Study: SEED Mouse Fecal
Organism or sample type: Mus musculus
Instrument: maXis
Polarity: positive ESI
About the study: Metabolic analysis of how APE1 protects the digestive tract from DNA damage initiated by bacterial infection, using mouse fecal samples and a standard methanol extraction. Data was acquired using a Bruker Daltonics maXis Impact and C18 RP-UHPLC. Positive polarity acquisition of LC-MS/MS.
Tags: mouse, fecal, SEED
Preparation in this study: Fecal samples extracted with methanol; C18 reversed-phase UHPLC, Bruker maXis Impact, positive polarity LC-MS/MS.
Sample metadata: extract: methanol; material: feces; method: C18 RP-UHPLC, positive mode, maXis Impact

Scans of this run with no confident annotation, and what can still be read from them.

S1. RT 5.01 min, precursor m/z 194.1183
152.1077;1.000 <C9H14NO+ loss of C2H2O>
135.0460;0.112
134.0974;0.800 <C9H12N+ loss of C2H4O2>
132.0833;0.107
119.0742;0.172 <C8H9N+•>
117.0711;0.113 <C9H9+ loss of C2H7NO2>
107.0842;0.121
107.0503;0.149 <C7H7O+ loss of C4H9NO>
92.0505;0.529 <C6H6N+ loss of C5H10O2>
91.0544;0.105 <C7H7+ loss of C4H9NO2>
-> Likely fusaric acid methyl ester, CCCCc1ccc(C(=O)OC)nc1 (C11H15NO2, [M+H]+). (p = 0.77).
Candidates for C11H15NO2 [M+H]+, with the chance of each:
fusaric acid methyl ester, CCCCc1ccc(C(=O)OC)nc1: 77%
other: 23%

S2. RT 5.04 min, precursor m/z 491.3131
474.3036;0.238
473.3017;1.000 <C27H41N2O5+ loss of H2O>
404.2321;0.250 <C22H32N2O5+•>
333.1783;0.268
327.1952;0.323 <C21H27O3+ loss of C6H16N2O3>
255.1713;0.872 <C13H23N2O3+>
234.1480;0.284 <C14H20NO2+>
183.1881;0.317
130.0862;0.297 <C6H12NO2+>
128.0707;0.303 <C6H10NO2+>
-> C27H43N2O6+; most likely C27H42N2O6 as [M+H]+. No structure assigned. (p = 0.72)

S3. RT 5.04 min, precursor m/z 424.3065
389.2676;0.161 <C24H37O4+ loss of H2O + NH3>
371.2588;0.456 <C24H35O3+ loss of 2 H2O + NH3>
354.2526;0.265
353.2484;1.000 <C24H33O2+ loss of H9NO3>
336.2404;0.131
335.2370;0.364 <C24H31O+ loss of H11NO4>
307.2412;0.150 <C23H31+ loss of CH11NO5>
271.1711;0.146
245.1525;0.160
227.1441;0.145 <C16H19O+ loss of C8H23NO4>
-> [M+NH4]+ of C24H38O5; best candidate, uncertain: 7-Ketodeoxycholic acid, CC(CCC(=O)O)C1CCC2C3C(=O)CC4CC(O)CCC4(C)C3CC(O)C12C. (p = 0.65).
Candidates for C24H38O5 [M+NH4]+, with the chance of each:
7-Ketodeoxycholic acid, CC(CCC(=O)O)C1CCC2C3C(=O)CC4CC(O)CCC4(C)C3CC(O)C12C: 65%
other: 35%

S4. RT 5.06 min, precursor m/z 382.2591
382.2593;0.258 <precursor>
232.1178;1.000 <C10H18NO5+ loss of C11H18>
161.1333;0.134 <C12H17+>
144.1019;0.106 <C7H14NO2+>
135.1172;0.099 <C10H15+>
133.1025;0.167 <C10H13+>
105.0695;0.082 <C8H9+>
95.0862;0.090 <C7H11+>
91.0562;0.096
85.0283;0.227 <C4H5O2+>
-> A weak lead: CAR 14:3;O, C21H35NO5, [M+H]+. (p = 0.55)

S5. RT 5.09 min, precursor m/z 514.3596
447.2937;0.505 <C23H43O8+ loss of CH9NO2>
287.1747;0.155
260.1861;0.081
259.1809;0.422
189.1126;0.076 <C9H17O4+>
132.0745;0.077
131.0704;1.000 <C6H11O3+>
117.0924;0.081 <C6H13O2+>
112.1131;0.083
103.0758;0.192 <C5H11O2+>
-> Best ion formula, uncertain: C24H52NO10+. A better scan would help confirm this. (p = 0.74).
Candidates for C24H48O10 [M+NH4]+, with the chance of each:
CC(O)COC(C)COC(C)COC(C)COC(C)COC(C)COC(C)COC(C)C(=O)O (in silico): 12%
other: 88%

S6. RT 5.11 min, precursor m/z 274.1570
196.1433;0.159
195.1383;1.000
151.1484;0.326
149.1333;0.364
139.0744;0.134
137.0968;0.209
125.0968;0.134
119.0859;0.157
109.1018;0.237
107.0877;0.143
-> By mass alone: 151.1484 C11H19+, 149.1333 C11H17+, 137.0968 C9H13O+, 125.0968 C8H13O+, 119.0859 C9H11+, 109.1018 C8H13+. No formula scored well. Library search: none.

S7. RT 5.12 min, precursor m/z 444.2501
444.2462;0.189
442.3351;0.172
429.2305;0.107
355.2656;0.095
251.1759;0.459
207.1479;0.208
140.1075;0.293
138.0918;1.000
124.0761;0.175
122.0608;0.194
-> By mass alone: 122.0608 C7H8NO+. No formula scored well. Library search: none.

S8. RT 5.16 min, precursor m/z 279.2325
219.0575;0.335
202.0504;0.132
201.0467;1.000
135.1161;0.146
109.1013;0.233 <C8H13+ loss of C10H18O2>
95.0856;0.462 <C7H11+ loss of C11H20O2>
93.0705;0.153 <C7H9+ loss of C11H22O2>
81.0711;0.425 <C6H9+ loss of C12H22O2>
79.0549;0.140 <C6H7+>
67.0553;0.153 <C5H7+>
-> Ion formula C18H31O2+; adduct and structure open. (p = 1.00)

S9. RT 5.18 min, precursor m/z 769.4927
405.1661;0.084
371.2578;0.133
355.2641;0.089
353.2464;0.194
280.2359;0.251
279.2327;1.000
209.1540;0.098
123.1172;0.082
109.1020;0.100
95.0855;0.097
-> By mass alone: 123.1172 C9H15+, 109.1020 C8H13+, 95.0855 C7H11+. No formula scored well. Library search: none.

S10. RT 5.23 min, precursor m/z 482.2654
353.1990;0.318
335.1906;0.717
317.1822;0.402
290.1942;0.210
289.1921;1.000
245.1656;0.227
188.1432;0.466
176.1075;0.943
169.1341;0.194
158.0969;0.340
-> By mass alone: 158.0969 C11H12N+. No formula scored well. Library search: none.

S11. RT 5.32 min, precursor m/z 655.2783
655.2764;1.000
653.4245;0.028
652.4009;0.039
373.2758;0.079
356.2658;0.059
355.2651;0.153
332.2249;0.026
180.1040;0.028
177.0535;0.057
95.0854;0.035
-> By mass alone: 95.0854 C7H11+. No formula scored well. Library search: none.

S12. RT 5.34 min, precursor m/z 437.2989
437.2979;0.163 <precursor>
427.1903;0.142
409.1838;0.268
355.2622;0.259
339.2290;0.587 <C18H31N2O4+ loss of C6H10O>
335.1895;0.158
276.1963;1.000 <C17H26NO2+ loss of C7H15NO3>
267.2078;0.786 <C15H27N2O2+ loss of C9H14O3>
258.1847;0.150 <C17H24NO+ loss of C7H17NO4>
204.1753;0.615 <C14H22N+>
-> Best ion formula, uncertain: C24H41N2O5+. A better scan would help confirm this. (p = 0.66)

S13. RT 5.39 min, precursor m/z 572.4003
505.3351;0.270 <C26H49O9+ loss of CH9NO2>
358.2796;0.044
357.2795;0.074
189.1138;0.072 <C9H17O4+>
181.0849;0.051
132.0748;0.072
131.0706;1.000 <C6H11O3+>
123.0430;0.050
117.0913;0.081 <C6H13O2+>
103.0757;0.146 <C5H11O2+>
-> C27H58NO11+; most likely C27H54O11 as [M+NH4]+. No structure assigned. (p = 0.80).
Candidates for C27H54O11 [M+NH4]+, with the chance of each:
CC(O)COC(C)COC(C)COC(C)COC(C)COC(C)COC(C)COC(C)COC(C)C(=O)O (in silico): 16%
CC(O)COC(C)COC(C)COC(C)C(=O)OC(C)COC(C)COC(C)COC(C)COC(C)CO: 15%
CC(O)COC(C)COC(C)COC(C)COC(C)COC(C)COC(C)COC(C)COCCC(=O)O: 4%
other: 65%

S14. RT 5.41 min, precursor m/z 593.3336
469.2528;0.030
468.2497;0.088 <C26H34N3O5+ loss of C7H11NO>
345.1772;0.020
344.1727;0.096
343.1665;0.116 <C19H23N2O4+>
304.1741;0.094
303.1709;0.485 <C17H23N2O3+>
181.1057;0.116
180.1024;1.000 <C10H14NO2+>
124.0762;0.057 <C7H10NO+>
-> [M+H]+ of C33H44N4O6; best candidate, uncertain: Urobilinogen, CCC1=C(C)C(Cc2[nH]c(Cc3[nH]c(CC4NC(=O)C(C)=C4CC)c(C)c3CCC(=O)O)c(CCC(=O)O)c2C)NC1=O. Class: Tetrapyrroles and derivatives. (p = 0.65).
Candidates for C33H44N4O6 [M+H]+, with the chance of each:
Urobilinogen, CCC1=C(C)C(Cc2[nH]c(Cc3[nH]c(CC4NC(=O)C(C)=C4CC)c(C)c3CCC(=O)O)c(CCC(=O)O)c2C)NC1=O: 65%
CCC1=C(C)C(Cc2[nH]c(Cc3[nH]c(CC4NC(=O)C(CC)=C4C)c(C)c3CCC(=O)O)c(CCC(=O)O)c2C)NC1=O: 6%
other: 29%

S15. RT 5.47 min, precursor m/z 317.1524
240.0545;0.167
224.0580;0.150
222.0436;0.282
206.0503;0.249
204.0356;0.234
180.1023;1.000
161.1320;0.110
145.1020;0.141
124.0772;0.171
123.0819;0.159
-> By mass alone: 145.1020 C11H13+. No formula scored well. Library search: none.
